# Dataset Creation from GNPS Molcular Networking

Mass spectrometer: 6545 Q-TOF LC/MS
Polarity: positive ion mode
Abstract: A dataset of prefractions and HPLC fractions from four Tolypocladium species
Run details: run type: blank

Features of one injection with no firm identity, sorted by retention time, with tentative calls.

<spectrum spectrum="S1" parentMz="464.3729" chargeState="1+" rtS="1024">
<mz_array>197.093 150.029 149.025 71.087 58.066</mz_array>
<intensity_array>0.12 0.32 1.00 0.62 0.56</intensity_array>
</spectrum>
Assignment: Ion formula probably C28H50NO4+.

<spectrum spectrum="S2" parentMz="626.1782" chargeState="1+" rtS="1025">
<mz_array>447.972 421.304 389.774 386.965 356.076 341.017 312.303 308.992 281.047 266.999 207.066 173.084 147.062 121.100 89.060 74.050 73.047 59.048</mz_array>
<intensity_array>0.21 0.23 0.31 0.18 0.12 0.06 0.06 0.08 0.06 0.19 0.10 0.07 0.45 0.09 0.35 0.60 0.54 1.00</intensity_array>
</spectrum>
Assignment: Low-mass fragments fit 121.100 C9H13+, 89.060 C4H9O2+, 59.048 C3H7O+.

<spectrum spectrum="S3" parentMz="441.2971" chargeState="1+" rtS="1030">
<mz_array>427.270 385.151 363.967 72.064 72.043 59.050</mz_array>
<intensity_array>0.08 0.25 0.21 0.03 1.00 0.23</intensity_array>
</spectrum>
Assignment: Ion formula probably C26H42NaO4+. A better scan would help confirm this. Much of the strong signal is not assigned to this ion.

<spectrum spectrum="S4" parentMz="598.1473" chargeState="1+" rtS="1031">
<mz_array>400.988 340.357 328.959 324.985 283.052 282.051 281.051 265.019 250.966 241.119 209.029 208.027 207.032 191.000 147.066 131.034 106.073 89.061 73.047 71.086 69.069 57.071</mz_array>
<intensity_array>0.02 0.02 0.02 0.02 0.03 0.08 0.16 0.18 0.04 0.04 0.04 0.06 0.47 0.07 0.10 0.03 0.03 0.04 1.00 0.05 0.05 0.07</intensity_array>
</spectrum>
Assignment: Likely siloxane background ion. (p = 0.95)

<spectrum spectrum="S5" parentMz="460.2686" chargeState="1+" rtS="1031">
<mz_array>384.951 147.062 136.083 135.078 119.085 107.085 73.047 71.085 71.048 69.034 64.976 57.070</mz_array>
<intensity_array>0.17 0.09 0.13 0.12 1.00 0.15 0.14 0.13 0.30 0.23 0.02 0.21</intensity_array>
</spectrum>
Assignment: Ion formula probably C26H38NO6+. A better scan would help confirm this. (p = 0.75).
Peak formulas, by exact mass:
  57.070 C4H9+
  69.034 C4H5O+
  71.048 C4H7O+
  71.085 C5H11+
  107.085 C8H11+
  119.085 C9H11+

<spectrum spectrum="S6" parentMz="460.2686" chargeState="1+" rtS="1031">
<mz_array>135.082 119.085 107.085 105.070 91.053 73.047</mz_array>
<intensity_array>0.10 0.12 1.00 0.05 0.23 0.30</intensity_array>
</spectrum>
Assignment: Ion formula probably C26H38NO6+. (p = 0.76).
Peak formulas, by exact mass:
  91.053 C7H7+
  105.070 C8H9+
  107.085 C8H11+
  119.085 C9H11+
Candidates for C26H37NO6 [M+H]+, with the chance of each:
  0.10 Militarinone A, CCC(C)CC(C)C=C(C)C=CC=CC(=O)c1c(O)c(C2(O)CCC(O)CC2)cn(O)c1=O
  0.90 something else

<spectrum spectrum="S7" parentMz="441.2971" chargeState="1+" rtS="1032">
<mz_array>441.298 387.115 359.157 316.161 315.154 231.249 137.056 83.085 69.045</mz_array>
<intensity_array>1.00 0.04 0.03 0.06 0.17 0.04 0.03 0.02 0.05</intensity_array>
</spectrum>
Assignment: Ion formula probably C26H42NaO4+.

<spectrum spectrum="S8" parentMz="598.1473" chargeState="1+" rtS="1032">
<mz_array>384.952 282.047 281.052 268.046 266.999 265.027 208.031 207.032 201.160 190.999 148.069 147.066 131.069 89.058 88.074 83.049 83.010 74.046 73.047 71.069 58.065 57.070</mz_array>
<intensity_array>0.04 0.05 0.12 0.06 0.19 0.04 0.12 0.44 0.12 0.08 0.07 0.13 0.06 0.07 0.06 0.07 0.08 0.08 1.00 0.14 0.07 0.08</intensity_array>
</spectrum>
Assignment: Likely siloxane background ion. A better scan would help confirm this. (p = 0.93)

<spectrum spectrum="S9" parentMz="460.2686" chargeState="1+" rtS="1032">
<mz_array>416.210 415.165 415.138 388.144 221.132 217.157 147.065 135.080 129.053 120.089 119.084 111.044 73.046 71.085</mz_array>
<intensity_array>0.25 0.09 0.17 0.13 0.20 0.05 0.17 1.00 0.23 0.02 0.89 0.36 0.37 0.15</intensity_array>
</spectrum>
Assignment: Ion formula probably C26H38NO6+. A better scan would help confirm this.

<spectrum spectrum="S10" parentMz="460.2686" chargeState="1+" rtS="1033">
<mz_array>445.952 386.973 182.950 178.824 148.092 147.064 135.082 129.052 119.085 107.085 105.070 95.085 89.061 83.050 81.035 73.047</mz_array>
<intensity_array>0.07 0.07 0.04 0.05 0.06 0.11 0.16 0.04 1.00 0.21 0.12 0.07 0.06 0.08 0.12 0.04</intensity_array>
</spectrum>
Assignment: Ion formula probably C26H38NO6+. A better scan would help confirm this. (p = 0.75).
Peak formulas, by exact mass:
  83.050 C5H7O+
  95.085 C7H11+
  105.070 C8H9+
  107.085 C8H11+
  119.085 C9H11+

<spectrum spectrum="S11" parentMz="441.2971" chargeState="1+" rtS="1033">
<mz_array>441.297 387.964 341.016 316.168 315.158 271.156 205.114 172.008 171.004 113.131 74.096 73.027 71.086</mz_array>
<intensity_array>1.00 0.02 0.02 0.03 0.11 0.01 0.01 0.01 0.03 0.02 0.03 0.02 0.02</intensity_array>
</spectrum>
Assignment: Ion C26H42NaO4+, likely [M+Na]+ of C26H42O4; structure open. (p = 0.76).
Peak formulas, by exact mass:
  71.086 C5H11+
  113.131 C8H17+
  315.158 C17H24NaO4+ loss of C9H18
  441.297 C26H42NaO4+ (precursor)
Candidates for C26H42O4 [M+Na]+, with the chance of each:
  0.30 Diisononyl phthalate, CC(C)CCCCCCOC(=O)c1ccccc1C(=O)OCCCCCCC(C)C
  0.04 Bis(3,5,5-trimethylhexyl) phthalate, CC(CCOC(=O)c1ccccc1C(=O)OCCC(C)CC(C)(C)C)CC(C)(C)C
  0.66 something else

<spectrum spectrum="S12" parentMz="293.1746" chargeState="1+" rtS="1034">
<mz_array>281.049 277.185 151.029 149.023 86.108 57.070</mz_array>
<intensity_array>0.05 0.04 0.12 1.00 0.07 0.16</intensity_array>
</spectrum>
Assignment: [M+H]+ of C17H24O4; a weak lead is 2-nonoxycarbonylbenzoic acid, CCCCCCCCCOC(=O)c1ccccc1C(=O)O or something close to it. (p = 0.51).
Peak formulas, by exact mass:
  57.070 C4H9+
  149.023 C8H5O3+ loss of C9H20O
Candidates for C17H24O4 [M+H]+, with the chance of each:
  0.18 monoisononyl phthalate, CC(C)CCCCCCOC(=O)c1ccccc1C(=O)O
  0.17 2-nonoxycarbonylbenzoic acid, CCCCCCCCCOC(=O)c1ccccc1C(=O)O
  0.65 something else

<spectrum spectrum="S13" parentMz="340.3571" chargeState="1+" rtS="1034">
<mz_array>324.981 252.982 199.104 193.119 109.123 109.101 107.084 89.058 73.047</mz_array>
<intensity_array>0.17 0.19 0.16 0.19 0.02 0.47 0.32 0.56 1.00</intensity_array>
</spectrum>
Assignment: Ion formula probably C22H46NO+. Possibly formed in the source. Much of the strong signal is not assigned to this ion.

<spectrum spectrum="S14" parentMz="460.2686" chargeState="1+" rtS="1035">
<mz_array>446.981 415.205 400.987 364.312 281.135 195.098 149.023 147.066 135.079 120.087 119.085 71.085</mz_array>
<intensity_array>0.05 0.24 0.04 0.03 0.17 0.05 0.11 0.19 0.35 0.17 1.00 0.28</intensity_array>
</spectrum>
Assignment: Ion formula probably C26H38NO6+. A better scan would help confirm this. (p = 0.89).
Peak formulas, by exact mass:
  71.085 C5H11+
  119.085 C9H11+
  147.066 C6H11O4+
  149.023 C8H5O3+

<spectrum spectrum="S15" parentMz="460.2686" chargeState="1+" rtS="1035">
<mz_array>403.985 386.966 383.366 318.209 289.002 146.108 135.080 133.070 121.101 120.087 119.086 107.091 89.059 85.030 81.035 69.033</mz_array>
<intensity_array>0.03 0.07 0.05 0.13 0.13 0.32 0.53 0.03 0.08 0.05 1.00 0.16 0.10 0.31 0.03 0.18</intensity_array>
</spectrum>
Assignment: Ion formula probably C26H38NO6+. A better scan would help confirm this. (p = 0.75).
Peak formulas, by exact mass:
  69.033 C4H5O+
  119.086 C9H11+
  121.101 C9H13+
  135.080 C9H11O+

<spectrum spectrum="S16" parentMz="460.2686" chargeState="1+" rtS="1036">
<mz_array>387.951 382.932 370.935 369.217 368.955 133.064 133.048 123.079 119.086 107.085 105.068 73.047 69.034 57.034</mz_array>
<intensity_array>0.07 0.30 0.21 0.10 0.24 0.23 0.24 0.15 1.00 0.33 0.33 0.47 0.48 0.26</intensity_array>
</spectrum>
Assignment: Ion formula probably C26H38NO6+. A better scan would help confirm this.

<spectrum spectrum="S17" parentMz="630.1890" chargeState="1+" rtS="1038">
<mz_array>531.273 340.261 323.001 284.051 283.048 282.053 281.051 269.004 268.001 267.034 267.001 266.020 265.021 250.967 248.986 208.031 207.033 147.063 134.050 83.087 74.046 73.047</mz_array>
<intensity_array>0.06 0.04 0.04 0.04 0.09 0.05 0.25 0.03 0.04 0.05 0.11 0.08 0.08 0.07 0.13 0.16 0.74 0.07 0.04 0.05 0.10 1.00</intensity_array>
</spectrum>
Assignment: Likely siloxane background ion. A better scan would help confirm this. (p = 0.93)

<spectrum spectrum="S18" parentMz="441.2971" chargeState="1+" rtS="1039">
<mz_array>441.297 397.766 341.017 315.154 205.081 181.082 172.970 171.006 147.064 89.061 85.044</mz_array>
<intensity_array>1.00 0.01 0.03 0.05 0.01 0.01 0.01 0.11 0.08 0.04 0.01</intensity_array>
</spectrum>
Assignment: Ion C26H42NaO4+, likely [M+Na]+ of C26H42O4; structure open. (p = 0.74).
Peak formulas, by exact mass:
  147.064 C6H11O4+
  441.297 C26H42NaO4+ (precursor)
Candidates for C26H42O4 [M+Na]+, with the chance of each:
  0.45 Diisononyl phthalate, CC(C)CCCCCCOC(=O)c1ccccc1C(=O)OCCCCCCC(C)C
  0.04 bis(4,5-dimethylheptyl) benzene-1,2-dicarboxylate, CCC(C)C(C)CCCOC(=O)c1ccccc1C(=O)OCCCC(C)C(C)CC
  0.03 bis(2-ethylheptyl) benzene-1,2-dicarboxylate, CCCCCC(CC)COC(=O)c1ccccc1C(=O)OCC(CC)CCCCC
  0.48 something else

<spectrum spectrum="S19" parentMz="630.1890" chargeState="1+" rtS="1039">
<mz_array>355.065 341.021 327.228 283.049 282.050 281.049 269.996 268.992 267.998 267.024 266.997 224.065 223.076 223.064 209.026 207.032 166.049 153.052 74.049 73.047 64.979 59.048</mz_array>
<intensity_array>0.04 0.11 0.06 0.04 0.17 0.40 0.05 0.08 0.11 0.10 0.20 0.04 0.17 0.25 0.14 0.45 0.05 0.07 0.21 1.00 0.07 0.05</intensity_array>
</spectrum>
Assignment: Likely siloxane background ion. (p = 0.95)

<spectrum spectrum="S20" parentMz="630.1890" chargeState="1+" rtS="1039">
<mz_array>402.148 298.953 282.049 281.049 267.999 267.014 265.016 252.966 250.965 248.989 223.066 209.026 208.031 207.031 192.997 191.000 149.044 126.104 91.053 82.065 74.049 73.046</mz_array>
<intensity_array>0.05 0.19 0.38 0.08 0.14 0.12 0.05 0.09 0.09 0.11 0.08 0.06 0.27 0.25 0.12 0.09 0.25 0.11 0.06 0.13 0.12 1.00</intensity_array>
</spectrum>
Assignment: Likely siloxane background ion. A better scan would help confirm this. (p = 0.93)

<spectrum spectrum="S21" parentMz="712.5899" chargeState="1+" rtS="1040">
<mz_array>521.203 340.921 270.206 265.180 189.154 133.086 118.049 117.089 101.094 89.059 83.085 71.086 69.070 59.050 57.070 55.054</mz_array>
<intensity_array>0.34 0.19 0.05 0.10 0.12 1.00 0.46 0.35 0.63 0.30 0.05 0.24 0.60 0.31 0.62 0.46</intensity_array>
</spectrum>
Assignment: Ion C38H82NO10+, likely [M+NH4]+ of C38H78O10; structure open. (p = 0.72).
Peak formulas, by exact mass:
  55.054 C4H7+
  57.070 C4H9+
  59.050 C3H7O+
  69.070 C5H9+
  71.086 C5H11+
  83.085 C6H11+
  265.180 C16H25O3+
  270.206 C15H28NO3+
Candidates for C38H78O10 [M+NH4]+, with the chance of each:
  0.17 CCCCCCCCCCCCCCCCOCCOCCOCCOCCOCCOCCOCCOCCOCCOCCCC
  0.15 CCCCCCCCCCOCCOCCOCCOCCOCCOCCOCCOCCOCCOCCCCCCCCCC
  0.05 CCCCCCCCCCCCCOCCOCCOCCOCCOCCOCCOCCOCCOCCOCCCCCCC
  0.04 CCCCCCCCCCCCOCCOCCOCCOCCOCCOCCOCCOCCOCCOCCCCCCCC
  0.03 CCCCCCCCCCCCCCCOCCOCCOCCOCCOCCOCCOCCOCCOCCOCCCCC
  0.56 something else

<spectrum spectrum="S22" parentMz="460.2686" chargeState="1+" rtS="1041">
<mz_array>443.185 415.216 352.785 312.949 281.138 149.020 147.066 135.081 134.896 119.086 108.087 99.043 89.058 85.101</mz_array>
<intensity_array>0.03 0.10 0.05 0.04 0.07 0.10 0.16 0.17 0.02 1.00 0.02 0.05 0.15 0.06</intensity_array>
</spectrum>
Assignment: Ion formula probably C26H38NO6+. A better scan would help confirm this. (p = 0.89).
Peak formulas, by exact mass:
  85.101 C6H13+
  119.086 C9H11+
  135.081 C9H11O+
  147.066 C6H11O4+
  281.138 C15H21O5+ loss of C11H17NO
